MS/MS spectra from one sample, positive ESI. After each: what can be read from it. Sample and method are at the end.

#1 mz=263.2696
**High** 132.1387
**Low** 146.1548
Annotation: Assigned ions: 146.1548 C8H20NO+, 132.1387 C7H18NO+. Tentative composition C14H35N2O2+. Estimated probability 0.81. RT 26.4 min.

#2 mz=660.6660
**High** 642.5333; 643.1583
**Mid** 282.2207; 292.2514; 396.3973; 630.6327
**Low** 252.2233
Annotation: The ion is C44H86NO2+. A better scan would help confirm this. Some main peaks are unassigned, so the spectrum may be mixed. RT 26.3 min.

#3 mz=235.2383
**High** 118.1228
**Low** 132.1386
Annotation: Fragment formulas: 132.1386 C7H18NO+, 118.1228 C6H16NO+. Tentative composition C12H31N2O2+. Estimated probability 0.88. RT 26.4 min.

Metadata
Source: Homo sapiens
Acquired on: LTQ Orbitrap Velos
Sample: strain: HEK293T-ACE2; material: cells; treatment: mock infection
Data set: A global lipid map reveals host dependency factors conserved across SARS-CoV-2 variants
